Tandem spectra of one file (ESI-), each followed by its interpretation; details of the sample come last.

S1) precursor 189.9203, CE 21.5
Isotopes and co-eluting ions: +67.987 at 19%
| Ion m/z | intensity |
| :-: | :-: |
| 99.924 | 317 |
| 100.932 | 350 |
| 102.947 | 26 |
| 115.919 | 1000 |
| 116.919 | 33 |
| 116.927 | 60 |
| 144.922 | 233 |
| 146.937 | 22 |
Likely inorganic or metal-containing ion. Confidence 0.80. tR 4.3 min.

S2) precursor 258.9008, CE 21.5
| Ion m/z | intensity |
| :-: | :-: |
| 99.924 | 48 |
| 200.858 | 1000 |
Likely inorganic or metal-containing ion. This scan alone may not settle the call. Confidence 0.78. tR 4.3 min.

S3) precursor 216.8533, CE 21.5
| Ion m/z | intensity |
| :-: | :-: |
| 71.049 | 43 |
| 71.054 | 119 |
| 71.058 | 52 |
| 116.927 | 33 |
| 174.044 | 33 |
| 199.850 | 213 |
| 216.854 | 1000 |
Likely inorganic or metal-containing ion. This scan alone may not settle the call. Confidence 0.78. tR 4.3 min.

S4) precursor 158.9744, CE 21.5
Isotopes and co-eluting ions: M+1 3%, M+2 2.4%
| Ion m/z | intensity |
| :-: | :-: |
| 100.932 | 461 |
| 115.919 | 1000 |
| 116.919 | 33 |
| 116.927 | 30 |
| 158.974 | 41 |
Likely inorganic or metal-containing ion. Confidence 0.80. tR 4.3 min.

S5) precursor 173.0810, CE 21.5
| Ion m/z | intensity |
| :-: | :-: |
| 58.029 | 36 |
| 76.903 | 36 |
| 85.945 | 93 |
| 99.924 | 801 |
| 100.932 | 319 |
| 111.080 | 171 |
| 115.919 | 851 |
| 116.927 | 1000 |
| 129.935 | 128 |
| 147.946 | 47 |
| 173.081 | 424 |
Likely inorganic or metal-containing ion. Confidence 0.80. tR 4.3 min.

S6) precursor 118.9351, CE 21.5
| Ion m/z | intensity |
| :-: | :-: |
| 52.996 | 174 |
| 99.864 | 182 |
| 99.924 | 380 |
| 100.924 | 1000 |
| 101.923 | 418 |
Likely inorganic or metal-containing ion. This scan alone may not settle the call. Confidence 0.78. The spectrum may be mixed. tR 4.3 min.

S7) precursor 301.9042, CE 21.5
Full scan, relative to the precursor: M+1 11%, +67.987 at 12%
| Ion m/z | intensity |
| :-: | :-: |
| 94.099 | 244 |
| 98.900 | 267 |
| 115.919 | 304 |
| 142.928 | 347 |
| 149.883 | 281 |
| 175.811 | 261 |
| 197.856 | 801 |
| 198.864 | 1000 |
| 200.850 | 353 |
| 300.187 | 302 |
Likely inorganic or metal-containing ion. Confidence 0.80. tR 4.3 min.

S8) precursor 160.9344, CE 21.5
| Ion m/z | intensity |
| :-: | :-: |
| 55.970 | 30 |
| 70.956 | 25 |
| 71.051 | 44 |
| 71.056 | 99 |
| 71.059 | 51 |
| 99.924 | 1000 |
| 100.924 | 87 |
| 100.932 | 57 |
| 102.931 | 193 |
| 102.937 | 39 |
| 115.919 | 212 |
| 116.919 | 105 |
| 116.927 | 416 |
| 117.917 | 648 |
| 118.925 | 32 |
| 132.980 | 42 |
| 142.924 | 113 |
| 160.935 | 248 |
Likely inorganic or metal-containing ion. Confidence 0.80. The spectrum may be mixed. tR 4.3 min.

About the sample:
Organism: Solanum lycopersicum
Instrument: Thermo Q Exactive Plus Orbitrap
Study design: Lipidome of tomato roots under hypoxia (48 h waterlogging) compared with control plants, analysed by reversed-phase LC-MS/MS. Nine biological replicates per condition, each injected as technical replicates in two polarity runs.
Sample metadata: treatment: control (no waterlogging); method: C30 reversed phase, negative mode; extract: isopropanol/chloroform/methanol lipid extraction; material: roots; strain: Moneymaker
Title: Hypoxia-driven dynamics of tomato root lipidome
